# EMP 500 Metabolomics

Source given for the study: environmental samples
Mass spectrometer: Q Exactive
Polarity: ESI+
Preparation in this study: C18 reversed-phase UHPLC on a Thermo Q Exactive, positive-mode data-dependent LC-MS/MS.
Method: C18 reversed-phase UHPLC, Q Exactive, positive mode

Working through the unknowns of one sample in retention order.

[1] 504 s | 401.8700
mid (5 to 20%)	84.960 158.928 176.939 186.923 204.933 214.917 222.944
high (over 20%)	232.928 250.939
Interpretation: Reads as inorganic or metal-containing ion. (p = 0.80)

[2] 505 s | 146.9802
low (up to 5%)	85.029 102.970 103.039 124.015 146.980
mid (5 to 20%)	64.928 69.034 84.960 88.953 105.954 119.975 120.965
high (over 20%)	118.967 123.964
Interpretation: Reads as inorganic or metal-containing ion. (p = 0.80)

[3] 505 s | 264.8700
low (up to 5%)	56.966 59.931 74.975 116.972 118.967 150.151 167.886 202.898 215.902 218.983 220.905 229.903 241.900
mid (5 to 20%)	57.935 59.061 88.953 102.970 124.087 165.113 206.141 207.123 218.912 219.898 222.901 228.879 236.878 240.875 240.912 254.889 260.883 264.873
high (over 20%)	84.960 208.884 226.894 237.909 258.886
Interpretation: Reads as inorganic or metal-containing ion. (p = 0.80)

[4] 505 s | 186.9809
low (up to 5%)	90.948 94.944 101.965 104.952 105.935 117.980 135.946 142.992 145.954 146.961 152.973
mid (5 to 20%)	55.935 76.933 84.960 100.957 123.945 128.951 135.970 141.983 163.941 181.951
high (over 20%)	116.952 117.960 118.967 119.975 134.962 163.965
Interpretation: Reads as inorganic or metal-containing ion. (p = 0.80)

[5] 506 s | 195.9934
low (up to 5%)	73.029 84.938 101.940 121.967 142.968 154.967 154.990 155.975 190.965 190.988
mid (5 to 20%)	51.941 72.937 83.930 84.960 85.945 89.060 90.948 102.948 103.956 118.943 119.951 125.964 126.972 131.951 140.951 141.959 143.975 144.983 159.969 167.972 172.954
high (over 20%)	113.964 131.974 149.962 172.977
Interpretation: Reads as inorganic or metal-containing ion. (p = 0.80)

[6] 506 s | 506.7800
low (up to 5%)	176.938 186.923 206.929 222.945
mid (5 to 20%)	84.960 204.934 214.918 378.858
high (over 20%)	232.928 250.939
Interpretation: Reads as inorganic or metal-containing ion. (p = 0.80)

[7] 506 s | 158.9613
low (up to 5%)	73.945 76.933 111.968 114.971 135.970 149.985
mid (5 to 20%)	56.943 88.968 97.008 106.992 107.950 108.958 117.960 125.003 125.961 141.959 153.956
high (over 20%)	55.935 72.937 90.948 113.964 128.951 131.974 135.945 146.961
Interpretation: Reads as inorganic or metal-containing ion. (p = 0.80)

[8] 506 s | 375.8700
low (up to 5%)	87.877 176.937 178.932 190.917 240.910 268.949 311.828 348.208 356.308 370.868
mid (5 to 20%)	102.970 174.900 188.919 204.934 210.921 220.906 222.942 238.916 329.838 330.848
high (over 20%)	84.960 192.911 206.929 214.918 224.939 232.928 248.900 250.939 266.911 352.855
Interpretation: Reads as inorganic or metal-containing ion. (p = 0.80)

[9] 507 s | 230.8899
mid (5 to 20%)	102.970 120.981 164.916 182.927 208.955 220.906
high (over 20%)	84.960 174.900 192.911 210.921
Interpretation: Reads as inorganic or metal-containing ion. (p = 0.80)

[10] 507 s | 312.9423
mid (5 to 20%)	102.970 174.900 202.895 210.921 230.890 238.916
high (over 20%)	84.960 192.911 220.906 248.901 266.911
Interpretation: Reads as inorganic or metal-containing ion. (p = 0.80)

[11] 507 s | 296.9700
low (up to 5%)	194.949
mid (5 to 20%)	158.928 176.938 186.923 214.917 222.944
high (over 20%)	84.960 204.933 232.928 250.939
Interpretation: Reads as inorganic or metal-containing ion. (p = 0.80)

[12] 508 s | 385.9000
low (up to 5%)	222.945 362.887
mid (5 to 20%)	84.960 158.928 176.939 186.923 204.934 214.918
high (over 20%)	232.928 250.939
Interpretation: Reads as inorganic or metal-containing ion. (p = 0.80)

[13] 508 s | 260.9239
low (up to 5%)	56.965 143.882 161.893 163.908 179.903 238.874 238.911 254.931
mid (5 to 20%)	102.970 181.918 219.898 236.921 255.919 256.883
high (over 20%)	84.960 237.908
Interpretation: Reads as inorganic or metal-containing ion. (p = 0.80)

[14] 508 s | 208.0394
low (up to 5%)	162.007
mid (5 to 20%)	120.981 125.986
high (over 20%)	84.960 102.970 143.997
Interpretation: Probably not a sample metabolite as such: calcium adduct ion, CaC7H10N3O2+. (p = 0.80)

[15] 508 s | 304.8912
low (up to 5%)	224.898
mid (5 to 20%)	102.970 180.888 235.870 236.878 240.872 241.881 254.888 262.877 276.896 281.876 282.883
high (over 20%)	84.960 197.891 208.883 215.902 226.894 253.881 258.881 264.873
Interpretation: Reads as inorganic or metal-containing ion. (p = 0.80)

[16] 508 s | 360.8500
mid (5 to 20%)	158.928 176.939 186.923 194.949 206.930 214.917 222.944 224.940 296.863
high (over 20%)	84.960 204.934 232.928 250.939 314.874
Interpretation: Reads as inorganic or metal-containing ion. (p = 0.80)
